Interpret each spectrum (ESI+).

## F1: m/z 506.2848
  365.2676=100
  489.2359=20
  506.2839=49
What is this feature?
Tentative composition C24H45NO8P+. This scan alone may not settle the call. tR 1.5 min.
Annotated peaks: 506.2839 C24H45NO8P+ (precursor); 365.2676 C22H37O4+

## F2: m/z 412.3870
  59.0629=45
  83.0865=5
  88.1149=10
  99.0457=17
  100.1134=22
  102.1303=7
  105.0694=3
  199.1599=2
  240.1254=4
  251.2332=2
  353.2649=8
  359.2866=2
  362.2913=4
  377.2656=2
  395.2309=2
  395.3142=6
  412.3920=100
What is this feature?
By mass alone: 105.0694 C8H9+, 83.0865 C6H11+. No formula scored well. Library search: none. tR 1.8 min.

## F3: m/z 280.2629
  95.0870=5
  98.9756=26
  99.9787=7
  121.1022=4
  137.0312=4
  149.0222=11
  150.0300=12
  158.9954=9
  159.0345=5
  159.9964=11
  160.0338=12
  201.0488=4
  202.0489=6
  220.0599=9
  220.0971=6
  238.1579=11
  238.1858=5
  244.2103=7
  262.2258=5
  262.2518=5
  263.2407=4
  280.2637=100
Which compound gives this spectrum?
Tentative composition C18H34NO+. tR 1.4 min.

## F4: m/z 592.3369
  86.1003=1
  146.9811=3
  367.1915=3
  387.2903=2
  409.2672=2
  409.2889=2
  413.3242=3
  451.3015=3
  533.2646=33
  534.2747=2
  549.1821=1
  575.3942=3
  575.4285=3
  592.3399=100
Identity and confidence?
Tentatively the lipid LPC 22:5 (C30H52NO7P, [M+Na]+). tR 1.4 min.
Annotated peaks: 592.3399 C30H52NNaO7P+ (precursor); 533.2646 C27H43NaO7P+ (loss of C3H9N)

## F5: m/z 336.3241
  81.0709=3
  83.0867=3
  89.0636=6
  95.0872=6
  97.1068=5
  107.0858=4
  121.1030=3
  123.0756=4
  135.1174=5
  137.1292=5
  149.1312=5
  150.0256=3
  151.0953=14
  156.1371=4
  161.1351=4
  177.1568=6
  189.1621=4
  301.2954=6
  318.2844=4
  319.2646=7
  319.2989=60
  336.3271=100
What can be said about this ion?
Ion formula C22H42NO+; adduct and structure open. This scan alone may not settle the call. tR 1.8 min.
Annotated peaks: 336.3271 C22H42NO+ (precursor); 319.2989 C22H39O+ (loss of NH3); 135.1174 C10H15+; 107.0858 C8H11+; 83.0867 C6H11+; 81.0709 C6H9+

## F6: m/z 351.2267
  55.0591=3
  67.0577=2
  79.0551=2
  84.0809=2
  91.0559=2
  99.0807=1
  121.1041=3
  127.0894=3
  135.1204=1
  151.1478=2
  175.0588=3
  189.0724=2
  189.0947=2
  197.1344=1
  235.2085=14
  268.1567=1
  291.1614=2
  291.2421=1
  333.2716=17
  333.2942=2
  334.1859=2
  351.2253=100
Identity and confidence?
By mass alone: 151.1478 C11H19+, 84.0809 C5H10N+, 79.0551 C6H7+. No formula scored well. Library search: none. tR 1.5 min.

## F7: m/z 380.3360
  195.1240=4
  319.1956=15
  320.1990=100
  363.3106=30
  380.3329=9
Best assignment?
Tentative composition C20H46NO5+. This scan alone may not settle the call. Some main peaks are unassigned, so the spectrum may be mixed. tR 1.8 min.

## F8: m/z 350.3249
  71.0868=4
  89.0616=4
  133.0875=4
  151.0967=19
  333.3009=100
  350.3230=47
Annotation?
Ion C19H44NO4+, likely [M+NH4]+ of C19H40O4; structure open. Likely class: Organooxygen compounds. tR 1.7 min.
Ranked candidates for C19H40O4 [M+NH4]+: 2-[2-(2-tridecoxyethoxy)ethoxy]ethanol, CCCCCCCCCCCCCOCCOCCOCCO (17%); 2-[2-[2-(11-methyldodecoxy)ethoxy]ethoxy]ethanol, CC(C)CCCCCCCCCCOCCOCCOCCO (5%); other (78%)
Annotated peaks: 333.3009 C19H41O4+ (loss of NH3); 151.0967 C6H15O4+

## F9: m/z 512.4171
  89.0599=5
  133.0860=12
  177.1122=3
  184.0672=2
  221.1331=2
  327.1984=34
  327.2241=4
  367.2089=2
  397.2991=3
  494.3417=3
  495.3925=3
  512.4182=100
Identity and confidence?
Tentative composition C26H58NO8+. This spectrum alone may not be enough to confirm it. tR 1.5 min.

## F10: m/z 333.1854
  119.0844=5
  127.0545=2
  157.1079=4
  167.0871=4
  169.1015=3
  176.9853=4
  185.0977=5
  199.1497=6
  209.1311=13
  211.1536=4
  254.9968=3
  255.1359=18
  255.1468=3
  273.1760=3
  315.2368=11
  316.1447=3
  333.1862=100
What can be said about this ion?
By mass alone: 169.1015 C13H13+, 127.0545 C10H7+. No formula scored well. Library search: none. tR 1.4 min.

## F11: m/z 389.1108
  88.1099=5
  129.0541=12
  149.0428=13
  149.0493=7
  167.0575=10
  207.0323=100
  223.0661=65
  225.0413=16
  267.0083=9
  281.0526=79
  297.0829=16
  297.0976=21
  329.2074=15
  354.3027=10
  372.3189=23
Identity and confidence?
Likely siloxane background ion. tR 1.4 min.

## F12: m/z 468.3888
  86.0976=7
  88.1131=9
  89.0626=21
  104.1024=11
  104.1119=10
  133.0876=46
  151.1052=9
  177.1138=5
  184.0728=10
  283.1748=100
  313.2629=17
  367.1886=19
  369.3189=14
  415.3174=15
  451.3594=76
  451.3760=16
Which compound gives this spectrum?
Tentative composition C24H54NO7+. This spectrum alone may not be enough to confirm it. tR 1.5 min.

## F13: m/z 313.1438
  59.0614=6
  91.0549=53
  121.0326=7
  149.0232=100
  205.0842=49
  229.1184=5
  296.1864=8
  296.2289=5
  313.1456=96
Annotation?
By mass alone: 91.0549 C7H7+, 59.0614 C2H7N2+. Possible markers: 91.0549 (benzyl or tropylium). No formula scored well. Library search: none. tR 1.4 min.

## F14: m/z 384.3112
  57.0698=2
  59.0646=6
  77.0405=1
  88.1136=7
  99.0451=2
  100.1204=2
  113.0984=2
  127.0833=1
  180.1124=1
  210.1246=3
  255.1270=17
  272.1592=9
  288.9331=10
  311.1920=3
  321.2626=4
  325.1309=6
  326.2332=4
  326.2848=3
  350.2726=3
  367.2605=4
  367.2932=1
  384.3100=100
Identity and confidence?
By mass alone: 99.0451 C5H7O2+, 57.0698 C4H9+. No formula scored well. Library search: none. tR 1.3 min.

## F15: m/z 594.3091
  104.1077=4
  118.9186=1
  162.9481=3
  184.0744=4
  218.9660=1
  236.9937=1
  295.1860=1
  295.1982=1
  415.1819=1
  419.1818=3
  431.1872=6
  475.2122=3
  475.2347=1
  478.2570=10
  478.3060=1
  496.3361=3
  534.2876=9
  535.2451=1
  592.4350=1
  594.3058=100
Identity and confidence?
Mass differences fit H3PO4 to 496.3361. By mass alone: 104.1077 C5H14NO+. Possible markers: 104.1077 (choline). No formula scored well. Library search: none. tR 1.6 min.

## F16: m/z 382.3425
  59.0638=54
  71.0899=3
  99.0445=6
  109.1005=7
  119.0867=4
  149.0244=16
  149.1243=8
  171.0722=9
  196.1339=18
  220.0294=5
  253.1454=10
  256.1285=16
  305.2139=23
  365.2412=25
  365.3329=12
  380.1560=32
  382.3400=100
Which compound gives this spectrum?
By mass alone: 119.0867 C9H11+, 99.0445 C5H7O2+. No formula scored well. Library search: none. tR 1.5 min.

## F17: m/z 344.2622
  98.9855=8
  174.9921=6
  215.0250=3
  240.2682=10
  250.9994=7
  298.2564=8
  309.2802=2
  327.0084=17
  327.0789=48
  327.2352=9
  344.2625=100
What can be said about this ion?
Ion C19H38NO2S+, likely [M+H]+ of C19H37NO2S; structure open. tR 1.7 min.

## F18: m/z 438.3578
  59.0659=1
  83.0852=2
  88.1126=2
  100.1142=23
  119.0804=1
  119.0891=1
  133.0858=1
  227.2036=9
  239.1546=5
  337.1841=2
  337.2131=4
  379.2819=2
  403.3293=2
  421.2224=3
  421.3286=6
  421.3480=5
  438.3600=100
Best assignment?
By mass alone: 88.1126 C5H14N+, 83.0852 C6H11+. No formula scored well. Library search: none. tR 1.3 min.

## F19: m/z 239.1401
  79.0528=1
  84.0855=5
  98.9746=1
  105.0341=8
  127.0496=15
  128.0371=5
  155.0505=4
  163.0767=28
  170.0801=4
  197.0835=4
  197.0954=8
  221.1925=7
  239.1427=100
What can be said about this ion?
Ranked ion formulas (unconfirmed): C12H19N2O3+, score 0.10. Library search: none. tR 1.5 min.

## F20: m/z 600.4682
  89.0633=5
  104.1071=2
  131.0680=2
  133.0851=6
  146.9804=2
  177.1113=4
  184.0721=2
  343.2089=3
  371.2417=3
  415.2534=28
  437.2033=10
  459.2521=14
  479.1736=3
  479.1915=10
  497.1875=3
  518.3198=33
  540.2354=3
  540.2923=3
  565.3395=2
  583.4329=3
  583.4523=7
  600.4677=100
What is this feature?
Ion formula C30H66NO10+; adduct and structure open. This scan alone may not settle the call. tR 1.5 min.

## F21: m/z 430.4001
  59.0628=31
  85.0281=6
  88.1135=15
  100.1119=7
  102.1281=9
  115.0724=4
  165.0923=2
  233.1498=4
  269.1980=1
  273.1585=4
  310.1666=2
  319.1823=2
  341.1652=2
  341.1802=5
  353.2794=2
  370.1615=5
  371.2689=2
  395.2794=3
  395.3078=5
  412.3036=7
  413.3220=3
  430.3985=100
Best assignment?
By mass alone: 102.1281 C6H16N+, 100.1119 C6H14N+, 85.0281 C4H5O2+. No formula scored well. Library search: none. tR 1.3 min.

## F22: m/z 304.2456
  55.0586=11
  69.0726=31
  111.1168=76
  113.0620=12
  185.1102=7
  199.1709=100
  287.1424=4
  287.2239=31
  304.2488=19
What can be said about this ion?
[M+NH4]+ of C16H30O4, probably 2,2,4-Trimethyl-1,3-pentadienol diisobutyrate, CC(C)C(=O)OCC(C)(C)C(OC(=O)C(C)C)C(C)C. Likely class: Carboxylic acids and derivatives. tR 1.6 min.
Ranked candidates for C16H30O4 [M+NH4]+: 2,2,4-Trimethyl-1,3-pentadienol diisobutyrate, CC(C)C(=O)OCC(C)(C)C(OC(=O)C(C)C)C(C)C (89%); other (11%)
Annotated peaks: 304.2488 C16H34NO4+ (precursor); 287.2239 C16H31O4+ (loss of NH3); 199.1709 C12H23O2+; 111.1168 C8H15+

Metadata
Species: Mus musculus
Health: diabetic
Genotype: db/db
Enos background: +/+
Material: kidney
Study: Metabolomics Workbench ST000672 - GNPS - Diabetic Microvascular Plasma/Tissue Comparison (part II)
Keywords: Metabolomics Workbench, ST000672, MS analysis
MassIVE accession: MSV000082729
